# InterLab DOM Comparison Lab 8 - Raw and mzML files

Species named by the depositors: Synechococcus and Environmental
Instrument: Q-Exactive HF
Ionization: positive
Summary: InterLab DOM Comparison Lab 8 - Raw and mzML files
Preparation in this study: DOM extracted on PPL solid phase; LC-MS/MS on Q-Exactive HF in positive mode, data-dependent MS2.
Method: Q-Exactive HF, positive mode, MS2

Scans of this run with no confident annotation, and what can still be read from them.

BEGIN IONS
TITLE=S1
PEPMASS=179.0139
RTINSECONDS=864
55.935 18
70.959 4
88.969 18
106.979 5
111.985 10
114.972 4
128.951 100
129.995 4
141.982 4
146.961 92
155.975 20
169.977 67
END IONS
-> Reads as inorganic or metal-containing ion. (p = 0.80)

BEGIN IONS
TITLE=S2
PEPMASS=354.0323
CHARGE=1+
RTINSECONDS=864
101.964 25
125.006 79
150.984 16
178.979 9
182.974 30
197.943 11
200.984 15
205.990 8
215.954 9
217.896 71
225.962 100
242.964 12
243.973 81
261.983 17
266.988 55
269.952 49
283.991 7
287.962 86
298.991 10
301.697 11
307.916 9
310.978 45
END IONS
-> Reads as inorganic or metal-containing ion. (p = 0.80)

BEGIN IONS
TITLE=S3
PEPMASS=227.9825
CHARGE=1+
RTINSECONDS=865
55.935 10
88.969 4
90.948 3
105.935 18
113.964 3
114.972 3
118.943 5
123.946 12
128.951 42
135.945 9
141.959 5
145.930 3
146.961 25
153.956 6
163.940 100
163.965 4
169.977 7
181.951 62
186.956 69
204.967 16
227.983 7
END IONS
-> Reads as inorganic or metal-containing ion. (p = 0.80)

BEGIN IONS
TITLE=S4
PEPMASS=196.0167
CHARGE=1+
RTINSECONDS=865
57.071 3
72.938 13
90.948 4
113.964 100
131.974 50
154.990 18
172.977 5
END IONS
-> Reads as inorganic or metal-containing ion. (p = 0.80)

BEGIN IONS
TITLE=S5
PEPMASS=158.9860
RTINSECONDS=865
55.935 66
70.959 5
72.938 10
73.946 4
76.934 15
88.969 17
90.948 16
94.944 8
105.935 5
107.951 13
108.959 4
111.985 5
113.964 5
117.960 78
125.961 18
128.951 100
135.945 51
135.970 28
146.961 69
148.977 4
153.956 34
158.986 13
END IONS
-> Reads as inorganic or metal-containing ion. (p = 0.80)

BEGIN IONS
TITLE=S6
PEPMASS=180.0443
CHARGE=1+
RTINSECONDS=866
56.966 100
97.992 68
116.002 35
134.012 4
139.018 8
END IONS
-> Reads as calcium adduct ion (CaC6H10N3O+). (p = 0.94)

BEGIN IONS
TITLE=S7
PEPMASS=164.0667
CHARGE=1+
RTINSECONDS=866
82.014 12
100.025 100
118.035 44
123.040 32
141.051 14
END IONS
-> Reads as magnesium adduct ion (MgC6H10N3O+). (p = 0.56)

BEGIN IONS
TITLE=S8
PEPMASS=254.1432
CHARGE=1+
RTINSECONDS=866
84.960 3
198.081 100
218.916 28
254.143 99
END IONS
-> Likely Irgarol, CSc1nc(NC2CC2)nc(NC(C)(C)C)n1 (C11H19N5S, [M+H]+). Class: Triazines. (p = 0.89).
Candidates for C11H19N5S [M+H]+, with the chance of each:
Irgarol, CSc1nc(NC2CC2)nc(NC(C)(C)C)n1 89%
other 11%
Peaks:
198.081: C7H12N5S+ (*Nc1nc(NC2CC2)nc(SC)n1)
254.143: C11H20N5S+ (precursor)

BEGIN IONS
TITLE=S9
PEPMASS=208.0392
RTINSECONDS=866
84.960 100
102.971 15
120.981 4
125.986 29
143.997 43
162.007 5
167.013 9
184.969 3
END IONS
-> Reads as calcium adduct ion (CaC7H10N3O2+). (p = 0.80)

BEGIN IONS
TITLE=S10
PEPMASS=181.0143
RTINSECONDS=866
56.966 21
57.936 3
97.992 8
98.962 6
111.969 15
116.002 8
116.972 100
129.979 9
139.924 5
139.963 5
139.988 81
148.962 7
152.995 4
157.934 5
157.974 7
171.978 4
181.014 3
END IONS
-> Reads as inorganic or metal-containing ion. (p = 0.80)

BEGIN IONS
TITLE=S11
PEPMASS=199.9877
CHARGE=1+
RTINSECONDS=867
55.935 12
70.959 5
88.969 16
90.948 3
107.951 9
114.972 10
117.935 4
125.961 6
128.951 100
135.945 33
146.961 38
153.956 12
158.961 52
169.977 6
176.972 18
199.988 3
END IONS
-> Reads as inorganic or metal-containing ion. (p = 0.80)

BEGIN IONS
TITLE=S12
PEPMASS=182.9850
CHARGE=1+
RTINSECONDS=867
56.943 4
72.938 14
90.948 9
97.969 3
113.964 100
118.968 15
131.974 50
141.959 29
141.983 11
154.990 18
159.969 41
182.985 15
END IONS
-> Reads as inorganic or metal-containing ion. (p = 0.80)

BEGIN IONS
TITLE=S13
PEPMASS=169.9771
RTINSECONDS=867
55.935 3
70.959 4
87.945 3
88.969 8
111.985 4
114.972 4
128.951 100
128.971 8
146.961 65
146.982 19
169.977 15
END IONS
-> Reads as inorganic or metal-containing ion. (p = 0.80)

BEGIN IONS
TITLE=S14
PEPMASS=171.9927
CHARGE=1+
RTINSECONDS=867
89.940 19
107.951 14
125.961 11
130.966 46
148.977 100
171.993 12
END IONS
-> Reads as inorganic or metal-containing ion. (p = 0.80)

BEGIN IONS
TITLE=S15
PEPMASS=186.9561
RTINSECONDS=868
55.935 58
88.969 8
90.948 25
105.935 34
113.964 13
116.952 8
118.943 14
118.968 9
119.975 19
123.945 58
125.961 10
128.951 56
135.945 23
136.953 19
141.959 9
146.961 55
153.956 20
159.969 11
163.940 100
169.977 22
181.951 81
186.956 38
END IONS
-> Reads as inorganic or metal-containing ion. (p = 0.80)
